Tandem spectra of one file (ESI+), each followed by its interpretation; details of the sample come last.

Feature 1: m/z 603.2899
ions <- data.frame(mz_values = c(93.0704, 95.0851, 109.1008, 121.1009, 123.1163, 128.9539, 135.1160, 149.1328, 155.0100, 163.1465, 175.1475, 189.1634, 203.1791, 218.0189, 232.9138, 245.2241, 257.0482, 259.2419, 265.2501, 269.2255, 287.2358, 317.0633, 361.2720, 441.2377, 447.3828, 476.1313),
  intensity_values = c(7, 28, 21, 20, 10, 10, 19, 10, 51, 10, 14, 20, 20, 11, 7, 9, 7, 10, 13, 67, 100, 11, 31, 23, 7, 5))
Tentatively the lipid LPI 20:4 (C29H49O12P, [M+H-H2O]+). tR 717 s.
Assigned peaks: 441.2377: C23H38O6P+ (loss of C6H10O5); 361.2720: C23H37O3+; 317.0633: C9H18O10P+; 287.2358: C20H31O+; 269.2255: C20H29+; 259.2419: C19H31+; 203.1791: C15H23+; 189.1634: C14H21+; 175.1475: C13H19+; 155.0100: C3H8O5P+; 149.1328: C11H17+; 135.1160: C10H15+; 123.1163: C9H15+; 121.1009: C9H13+; 109.1008: C8H13+; 95.0851: C7H11+; 93.0704: C7H9+

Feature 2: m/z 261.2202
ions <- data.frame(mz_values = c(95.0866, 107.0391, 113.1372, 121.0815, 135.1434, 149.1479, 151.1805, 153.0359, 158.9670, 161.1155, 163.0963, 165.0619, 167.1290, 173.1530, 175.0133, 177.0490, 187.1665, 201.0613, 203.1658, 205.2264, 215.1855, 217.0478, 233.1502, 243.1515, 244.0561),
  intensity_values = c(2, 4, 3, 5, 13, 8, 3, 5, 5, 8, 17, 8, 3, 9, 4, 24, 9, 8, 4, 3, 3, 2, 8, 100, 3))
Composition C18H29O+; not identified further. This scan alone may not settle the call. Much of the strong signal is not assigned to this ion. tR 704 s.

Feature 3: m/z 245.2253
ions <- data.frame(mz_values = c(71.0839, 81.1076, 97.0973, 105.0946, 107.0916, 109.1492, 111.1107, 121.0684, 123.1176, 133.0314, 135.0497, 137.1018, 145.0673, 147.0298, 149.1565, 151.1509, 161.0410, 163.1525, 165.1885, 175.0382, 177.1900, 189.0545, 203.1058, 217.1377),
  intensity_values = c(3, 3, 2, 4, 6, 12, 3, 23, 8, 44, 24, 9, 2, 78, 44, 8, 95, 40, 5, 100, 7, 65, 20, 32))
Composition C18H29+; not identified further. This scan alone may not settle the call. Much of the strong signal is not assigned to this ion. tR 674 s.

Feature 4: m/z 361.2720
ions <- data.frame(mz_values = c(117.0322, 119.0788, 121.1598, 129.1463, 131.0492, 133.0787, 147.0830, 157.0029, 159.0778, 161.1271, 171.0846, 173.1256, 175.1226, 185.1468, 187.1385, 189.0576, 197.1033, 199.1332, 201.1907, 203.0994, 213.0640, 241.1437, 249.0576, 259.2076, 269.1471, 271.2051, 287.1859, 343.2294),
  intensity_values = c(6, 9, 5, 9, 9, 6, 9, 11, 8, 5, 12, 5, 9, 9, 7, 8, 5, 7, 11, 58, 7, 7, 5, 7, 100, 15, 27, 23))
Tentative composition C23H37O3+. Much of the strong signal is not assigned to this ion. tR 709 s.

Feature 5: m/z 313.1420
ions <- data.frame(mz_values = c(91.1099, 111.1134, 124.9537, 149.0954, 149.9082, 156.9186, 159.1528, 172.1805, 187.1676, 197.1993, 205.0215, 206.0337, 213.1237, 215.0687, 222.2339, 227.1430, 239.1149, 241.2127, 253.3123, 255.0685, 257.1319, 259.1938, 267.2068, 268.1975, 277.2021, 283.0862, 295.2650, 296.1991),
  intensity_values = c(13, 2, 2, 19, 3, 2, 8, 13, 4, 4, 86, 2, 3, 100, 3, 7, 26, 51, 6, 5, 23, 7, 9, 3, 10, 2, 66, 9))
Tentative composition C19H21O4+. Much of the strong signal is not assigned to this ion. tR 744 s.

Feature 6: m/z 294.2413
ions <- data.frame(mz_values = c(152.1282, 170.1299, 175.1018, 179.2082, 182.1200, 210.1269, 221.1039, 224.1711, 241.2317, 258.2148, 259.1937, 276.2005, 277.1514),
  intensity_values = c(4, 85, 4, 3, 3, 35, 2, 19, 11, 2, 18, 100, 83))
Tentative composition C18H32NO2+. Much of the strong signal is not assigned to this ion. tR 759 s.

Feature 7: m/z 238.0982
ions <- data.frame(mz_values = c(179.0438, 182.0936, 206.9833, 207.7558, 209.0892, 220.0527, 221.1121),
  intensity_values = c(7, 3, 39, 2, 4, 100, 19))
Composition C13H17ClNO+; not identified further. This scan alone may not settle the call. Much of the strong signal is not assigned to this ion. tR 717 s.

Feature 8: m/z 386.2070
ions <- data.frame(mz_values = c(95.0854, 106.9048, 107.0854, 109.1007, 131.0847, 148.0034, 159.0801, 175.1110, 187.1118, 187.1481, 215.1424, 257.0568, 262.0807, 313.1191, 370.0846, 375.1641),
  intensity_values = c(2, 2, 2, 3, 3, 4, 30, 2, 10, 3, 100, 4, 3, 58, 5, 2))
Candidate ion formulas, none certain: C19H33NO5P+ (80% of fragment height). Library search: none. tR 783 s.

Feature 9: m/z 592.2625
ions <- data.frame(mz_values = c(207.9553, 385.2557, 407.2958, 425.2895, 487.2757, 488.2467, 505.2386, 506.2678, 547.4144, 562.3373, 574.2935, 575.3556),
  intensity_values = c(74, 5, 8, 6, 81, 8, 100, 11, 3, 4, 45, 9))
Composition C28H44NNaO9P+; not identified further. This scan alone may not settle the call. tR 722 s.

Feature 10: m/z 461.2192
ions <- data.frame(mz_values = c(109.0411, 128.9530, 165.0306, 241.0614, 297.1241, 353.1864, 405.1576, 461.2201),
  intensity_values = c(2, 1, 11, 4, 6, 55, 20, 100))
Precursor loses C4H8 to 405.1576. Candidate ion formulas, none certain: C22H39O6P2+ (93% of fragment height). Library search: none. tR 674 s.

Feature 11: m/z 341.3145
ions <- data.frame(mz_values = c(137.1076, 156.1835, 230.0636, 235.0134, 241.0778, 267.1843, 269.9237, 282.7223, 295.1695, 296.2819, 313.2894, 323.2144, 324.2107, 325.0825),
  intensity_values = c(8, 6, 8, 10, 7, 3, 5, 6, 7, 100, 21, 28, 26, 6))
Tentative composition C20H41N2O2+. tR 774 s.
Assigned peaks: 137.1076: C8H13N2+

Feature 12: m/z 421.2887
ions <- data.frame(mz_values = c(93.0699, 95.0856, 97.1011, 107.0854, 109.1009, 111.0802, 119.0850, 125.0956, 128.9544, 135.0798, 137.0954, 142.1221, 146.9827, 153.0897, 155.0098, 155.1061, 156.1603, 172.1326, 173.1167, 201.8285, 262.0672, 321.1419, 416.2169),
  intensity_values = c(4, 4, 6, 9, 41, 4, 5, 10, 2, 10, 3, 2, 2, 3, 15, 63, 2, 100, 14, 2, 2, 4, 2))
Low-mass fragments fit 173.1167 C9H17O3+, 155.1061 C9H15O2+, 109.1009 C8H13+, 107.0854 C8H11+, 97.1011 C7H13+. Candidate ion formulas, none certain: C20H41N2O7+ (81% of fragment height). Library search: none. tR 694 s.

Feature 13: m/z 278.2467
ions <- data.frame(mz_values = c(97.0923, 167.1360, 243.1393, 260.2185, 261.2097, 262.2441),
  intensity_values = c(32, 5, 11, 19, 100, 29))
Composition C18H32NO+; not identified further. This scan alone may not settle the call. tR 762 s.

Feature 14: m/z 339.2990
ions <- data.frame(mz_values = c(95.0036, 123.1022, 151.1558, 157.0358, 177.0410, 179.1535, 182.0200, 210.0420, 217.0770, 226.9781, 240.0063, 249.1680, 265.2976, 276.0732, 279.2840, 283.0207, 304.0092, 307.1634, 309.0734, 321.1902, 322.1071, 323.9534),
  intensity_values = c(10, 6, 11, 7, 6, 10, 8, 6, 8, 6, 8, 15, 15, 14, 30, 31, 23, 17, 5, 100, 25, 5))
Composition C20H39N2O2+; not identified further. This scan alone may not settle the call. Much of the strong signal is not assigned to this ion. tR 693 s.

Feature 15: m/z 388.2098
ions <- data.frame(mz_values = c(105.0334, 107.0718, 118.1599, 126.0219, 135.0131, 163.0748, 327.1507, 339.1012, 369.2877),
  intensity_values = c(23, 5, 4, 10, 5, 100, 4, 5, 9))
Composition C22H30NO5+; not identified further. This scan alone may not settle the call. tR 701 s.
Assigned peaks: 163.0748: C10H11O2+; 105.0334: C7H5O+

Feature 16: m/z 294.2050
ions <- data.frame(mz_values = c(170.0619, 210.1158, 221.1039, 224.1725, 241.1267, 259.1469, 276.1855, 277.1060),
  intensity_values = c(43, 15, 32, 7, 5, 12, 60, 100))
Tentative composition C17H28NO3+. Much of the strong signal is not assigned to this ion. tR 690 s.

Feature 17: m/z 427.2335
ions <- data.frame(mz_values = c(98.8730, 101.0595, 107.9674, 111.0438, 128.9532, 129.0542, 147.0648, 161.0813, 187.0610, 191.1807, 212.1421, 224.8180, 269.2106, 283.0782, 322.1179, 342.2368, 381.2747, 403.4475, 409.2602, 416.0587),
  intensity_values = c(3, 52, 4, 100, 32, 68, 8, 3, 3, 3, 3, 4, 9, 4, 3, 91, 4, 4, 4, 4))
Low-mass fragments fit 129.0542 C6H9O3+, 111.0438 C6H7O2+, 101.0595 C5H9O2+. No confident formula. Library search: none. tR 755 s.

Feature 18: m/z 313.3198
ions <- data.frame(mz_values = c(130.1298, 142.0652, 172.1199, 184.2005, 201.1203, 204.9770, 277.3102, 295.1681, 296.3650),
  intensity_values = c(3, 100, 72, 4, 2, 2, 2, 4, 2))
Composition C19H41N2O+; not identified further. This scan alone may not settle the call. tR 678 s.

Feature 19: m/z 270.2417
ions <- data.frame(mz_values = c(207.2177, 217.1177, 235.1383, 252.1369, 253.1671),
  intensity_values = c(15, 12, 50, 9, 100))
Composition C16H32NO2+; not identified further. Much of the strong signal is not assigned to this ion. tR 733 s.

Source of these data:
Source: Mus musculus
Instrument: LTQ Orbitrap Velos
Preparation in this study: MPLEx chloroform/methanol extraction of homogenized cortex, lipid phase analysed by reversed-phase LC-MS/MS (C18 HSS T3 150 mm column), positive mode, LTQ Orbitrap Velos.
Sample: treatment: mock (PBS); strain: C57BL/6J; extract: MPLEx chloroform/methanol, lipid phase; time: 2 days; material: brain cortex; method: LC-MS/MS lipidomics, positive mode, C18 150 mm
Title: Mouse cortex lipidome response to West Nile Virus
Tags: omics, lipidomics, WNV
Accession: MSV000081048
